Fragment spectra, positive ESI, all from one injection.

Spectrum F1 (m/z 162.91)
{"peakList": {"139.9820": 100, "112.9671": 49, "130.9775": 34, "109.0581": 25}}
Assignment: Reads as inorganic or metal-containing ion. (p = 0.65). RT 11.9 min.

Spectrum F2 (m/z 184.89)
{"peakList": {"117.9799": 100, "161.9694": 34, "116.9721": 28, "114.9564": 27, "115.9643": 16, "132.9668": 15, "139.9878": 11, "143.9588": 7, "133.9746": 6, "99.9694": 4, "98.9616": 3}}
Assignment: Reads as inorganic or metal-containing ion. (p = 0.80). RT 11.9 min.

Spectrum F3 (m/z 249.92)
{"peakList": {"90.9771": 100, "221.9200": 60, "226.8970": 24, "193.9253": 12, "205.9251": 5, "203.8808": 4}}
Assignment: Reads as inorganic or metal-containing ion. (p = 0.80). RT 11.9 min.

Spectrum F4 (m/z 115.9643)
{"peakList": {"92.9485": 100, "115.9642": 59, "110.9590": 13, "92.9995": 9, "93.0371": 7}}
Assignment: Reads as inorganic or metal-containing ion. (p = 0.65). RT 11.9 min.

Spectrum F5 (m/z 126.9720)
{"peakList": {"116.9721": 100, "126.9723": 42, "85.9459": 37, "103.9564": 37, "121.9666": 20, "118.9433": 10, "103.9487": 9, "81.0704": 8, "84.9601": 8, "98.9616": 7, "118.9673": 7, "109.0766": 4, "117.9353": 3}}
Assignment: Reads as inorganic or metal-containing ion. (p = 0.80). RT 11.9 min.

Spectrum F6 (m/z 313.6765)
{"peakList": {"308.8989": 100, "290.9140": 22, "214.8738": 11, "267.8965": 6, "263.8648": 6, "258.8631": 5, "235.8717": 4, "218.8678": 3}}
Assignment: Reads as inorganic or metal-containing ion. (p = 0.80). RT 11.9 min.

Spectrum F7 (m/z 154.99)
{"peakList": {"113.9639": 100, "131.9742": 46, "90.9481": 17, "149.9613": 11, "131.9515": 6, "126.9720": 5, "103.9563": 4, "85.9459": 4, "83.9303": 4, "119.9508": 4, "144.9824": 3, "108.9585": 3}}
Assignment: Reads as inorganic or metal-containing ion. (p = 0.80). RT 11.9 min.

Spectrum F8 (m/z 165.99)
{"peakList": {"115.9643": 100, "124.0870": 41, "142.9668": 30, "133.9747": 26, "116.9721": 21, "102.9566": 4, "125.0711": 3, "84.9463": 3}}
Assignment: Reads as inorganic or metal-containing ion. (p = 0.80). RT 11.9 min.

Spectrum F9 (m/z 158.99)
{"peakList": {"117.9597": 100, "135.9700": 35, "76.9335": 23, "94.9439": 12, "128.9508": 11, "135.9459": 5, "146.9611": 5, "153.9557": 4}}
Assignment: Reads as inorganic or metal-containing ion. (p = 0.80). RT 11.9 min.

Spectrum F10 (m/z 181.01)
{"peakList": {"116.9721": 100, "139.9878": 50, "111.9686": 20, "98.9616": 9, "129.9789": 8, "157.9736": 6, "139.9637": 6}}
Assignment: Reads as inorganic or metal-containing ion. (p = 0.80). RT 11.9 min.

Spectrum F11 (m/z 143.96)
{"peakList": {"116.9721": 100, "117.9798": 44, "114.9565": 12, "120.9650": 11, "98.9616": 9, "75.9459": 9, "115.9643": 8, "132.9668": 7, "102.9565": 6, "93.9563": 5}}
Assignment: Reads as inorganic or metal-containing ion. (p = 0.80). RT 11.9 min.

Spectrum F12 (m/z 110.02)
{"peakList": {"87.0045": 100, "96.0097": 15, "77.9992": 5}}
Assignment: Reads as magnesium adduct ion (MgC2H4N3O+). (p = 0.92). RT 11.9 min.

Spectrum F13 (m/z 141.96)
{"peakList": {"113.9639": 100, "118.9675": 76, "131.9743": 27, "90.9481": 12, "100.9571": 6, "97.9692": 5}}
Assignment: Reads as inorganic or metal-containing ion. (p = 0.80). RT 11.9 min.

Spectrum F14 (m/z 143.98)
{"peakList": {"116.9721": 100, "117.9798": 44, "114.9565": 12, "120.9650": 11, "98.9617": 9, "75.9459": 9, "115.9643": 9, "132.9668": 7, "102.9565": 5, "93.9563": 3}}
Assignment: Reads as inorganic or metal-containing ion. (p = 0.80). RT 11.9 min.

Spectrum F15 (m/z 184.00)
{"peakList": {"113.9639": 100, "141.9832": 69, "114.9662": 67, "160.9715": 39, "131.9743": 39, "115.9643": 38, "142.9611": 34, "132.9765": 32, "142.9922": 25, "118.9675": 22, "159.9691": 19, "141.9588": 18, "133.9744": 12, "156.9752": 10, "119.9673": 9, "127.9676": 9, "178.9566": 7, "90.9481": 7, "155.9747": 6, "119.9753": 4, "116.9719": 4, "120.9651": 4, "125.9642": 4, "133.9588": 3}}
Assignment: Reads as inorganic or metal-containing ion. (p = 0.80). RT 11.9 min.

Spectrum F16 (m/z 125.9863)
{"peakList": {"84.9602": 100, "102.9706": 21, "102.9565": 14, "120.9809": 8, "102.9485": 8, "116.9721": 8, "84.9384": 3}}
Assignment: Reads as inorganic or metal-containing ion. (p = 0.80). RT 12.0 min.

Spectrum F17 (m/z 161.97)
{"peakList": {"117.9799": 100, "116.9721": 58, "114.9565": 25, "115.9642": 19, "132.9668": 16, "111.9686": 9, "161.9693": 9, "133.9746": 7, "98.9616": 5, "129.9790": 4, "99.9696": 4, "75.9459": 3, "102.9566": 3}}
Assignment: Reads as inorganic or metal-containing ion. (p = 0.80). RT 12.0 min.

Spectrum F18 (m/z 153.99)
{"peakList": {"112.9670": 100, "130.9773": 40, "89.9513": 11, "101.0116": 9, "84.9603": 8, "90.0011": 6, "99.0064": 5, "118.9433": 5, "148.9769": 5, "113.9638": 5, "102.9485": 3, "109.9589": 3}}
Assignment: Reads as inorganic or metal-containing ion. (p = 0.80). RT 12.0 min.

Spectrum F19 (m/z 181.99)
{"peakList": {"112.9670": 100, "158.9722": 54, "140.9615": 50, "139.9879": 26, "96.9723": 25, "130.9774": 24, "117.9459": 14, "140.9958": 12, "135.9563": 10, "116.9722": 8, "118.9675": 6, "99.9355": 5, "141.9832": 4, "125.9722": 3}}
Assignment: Reads as inorganic or metal-containing ion. (p = 0.80). RT 12.0 min.

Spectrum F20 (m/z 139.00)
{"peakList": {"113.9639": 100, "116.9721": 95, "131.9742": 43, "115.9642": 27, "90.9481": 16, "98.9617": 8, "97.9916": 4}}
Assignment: Reads as inorganic or metal-containing ion. (p = 0.80). RT 12.0 min.

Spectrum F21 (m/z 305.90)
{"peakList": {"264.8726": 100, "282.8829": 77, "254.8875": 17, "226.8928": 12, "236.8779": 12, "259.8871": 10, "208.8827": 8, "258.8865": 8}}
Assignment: Reads as inorganic or metal-containing ion. (p = 0.80). RT 12.0 min.

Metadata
Species: Homo sapiens
Instrument: Q Exactive
Study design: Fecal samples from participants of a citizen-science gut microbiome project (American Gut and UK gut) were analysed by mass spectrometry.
Material: feces
Method: Q Exactive
Data set: AMG SeedGrant
